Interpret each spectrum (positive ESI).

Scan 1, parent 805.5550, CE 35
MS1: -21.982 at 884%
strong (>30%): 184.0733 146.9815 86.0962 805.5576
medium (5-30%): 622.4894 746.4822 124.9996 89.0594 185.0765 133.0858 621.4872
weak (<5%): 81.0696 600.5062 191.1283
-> Likely the lipid PC 38:7 (C46H78NO8P, [M+H]+). What was isolated is the M+1 isotope of that ion. RT 684 s.

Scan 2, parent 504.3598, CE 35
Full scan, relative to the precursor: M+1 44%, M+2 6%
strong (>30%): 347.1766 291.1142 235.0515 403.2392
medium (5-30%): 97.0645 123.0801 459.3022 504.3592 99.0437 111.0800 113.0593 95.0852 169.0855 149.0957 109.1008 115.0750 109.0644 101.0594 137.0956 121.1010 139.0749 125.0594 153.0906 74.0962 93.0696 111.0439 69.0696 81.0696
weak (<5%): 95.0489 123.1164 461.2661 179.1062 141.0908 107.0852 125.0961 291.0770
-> Ranked ion formulas (unconfirmed): C30H51NO3P+ 0.18. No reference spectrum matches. RT 720 s.

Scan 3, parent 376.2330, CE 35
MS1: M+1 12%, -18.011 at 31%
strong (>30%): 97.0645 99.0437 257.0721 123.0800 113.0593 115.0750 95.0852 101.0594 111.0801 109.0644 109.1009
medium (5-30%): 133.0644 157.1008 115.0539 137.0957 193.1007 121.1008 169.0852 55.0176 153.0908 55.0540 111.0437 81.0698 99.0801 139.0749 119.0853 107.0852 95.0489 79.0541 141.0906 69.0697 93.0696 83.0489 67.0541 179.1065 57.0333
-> C18H34NO7+; most likely C18H30O7 as [M+NH4]+. No structure assigned. RT 763 s.
Assigned peaks: 193.1007 = C15H13+ | 179.1065 = C11H15O2+ | 169.0852 = C9H13O3+ | 157.1008 = C12H13+ | 153.0908 = C9H13O2+ | 141.0906 = C8H13O2+ | 139.0749 = C8H11O2+ | 137.0957 = C9H13O+ | 133.0644 = C9H9O+ | 123.0800 = C8H11O+ | 121.1008 = C9H13+ | 119.0853 = C9H11+ | 115.0750 = C6H11O2+ | 115.0539 = C9H7+ | 113.0593 = C6H9O2+ | 111.0801 = C7H11O+ | 111.0437 = C6H7O2+ | 109.1009 = C8H13+ | 109.0644 = C7H9O+ | 107.0852 = C8H11+ | 101.0594 = C5H9O2+ | 99.0801 = C6H11O+ | 99.0437 = C5H7O2+ | 97.0645 = C6H9O+ | 95.0852 = C7H11+ | 95.0489 = C6H7O+ | 93.0696 = C7H9+ | 83.0489 = C5H7O+ | 81.0698 = C6H9+ | 79.0541 = C6H7+ | 69.0697 = C5H9+ | 67.0541 = C5H7+ | 57.0333 = C3H5O+ | 55.0540 = C4H7+ | 55.0176 = C3H3O+

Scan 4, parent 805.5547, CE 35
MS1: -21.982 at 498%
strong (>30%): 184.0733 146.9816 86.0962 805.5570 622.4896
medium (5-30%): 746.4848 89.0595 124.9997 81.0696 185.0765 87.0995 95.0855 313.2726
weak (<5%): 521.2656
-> Best ion formula, uncertain: C44H80NNaO8P+. Likely class: Glycerophospholipids. What was isolated is the M+1 isotope of that ion. RT 777 s.

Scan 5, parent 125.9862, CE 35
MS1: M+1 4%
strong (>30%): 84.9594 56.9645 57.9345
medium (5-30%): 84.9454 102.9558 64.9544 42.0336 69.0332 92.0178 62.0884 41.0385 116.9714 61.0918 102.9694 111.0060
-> Reads as inorganic or metal-containing ion. RT 787 s.

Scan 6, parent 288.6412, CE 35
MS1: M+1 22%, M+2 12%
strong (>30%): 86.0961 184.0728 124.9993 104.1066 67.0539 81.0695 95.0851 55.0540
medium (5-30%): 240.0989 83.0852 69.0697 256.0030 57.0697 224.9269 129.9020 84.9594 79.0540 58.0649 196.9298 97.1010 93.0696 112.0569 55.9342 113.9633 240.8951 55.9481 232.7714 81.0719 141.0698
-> No formula scored well. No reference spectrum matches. RT 808 s.

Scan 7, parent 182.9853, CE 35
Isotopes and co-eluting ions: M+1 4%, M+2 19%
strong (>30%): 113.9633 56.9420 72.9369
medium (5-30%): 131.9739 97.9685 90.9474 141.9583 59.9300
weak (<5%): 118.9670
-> Reads as inorganic or metal-containing ion. RT 808 s.

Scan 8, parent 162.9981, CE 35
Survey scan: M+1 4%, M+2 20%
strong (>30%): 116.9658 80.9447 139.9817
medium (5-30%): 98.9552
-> Reads as inorganic or metal-containing ion. RT 857 s.

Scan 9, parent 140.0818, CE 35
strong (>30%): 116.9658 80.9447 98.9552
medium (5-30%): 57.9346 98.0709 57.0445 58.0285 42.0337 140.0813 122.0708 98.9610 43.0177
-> C6H10N3O+; most likely C6H9N3O as [M+H]+. No structure assigned. Much of the strong signal is not assigned to this ion. The spectrum may be mixed. RT 898 s.

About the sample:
Organism: Homo sapiens
MS platform: Thermo Orbitrap Fusion Lumos Tribrid
Sample: time: day 28 after CAR T infusion; material: bone marrow serum; treatment: CD19 CAR T cell therapy; method: reversed-phase positive; clinical group: leukemia, short-term responder to CD19 CAR T therapy; outcome: Short term responders
Study: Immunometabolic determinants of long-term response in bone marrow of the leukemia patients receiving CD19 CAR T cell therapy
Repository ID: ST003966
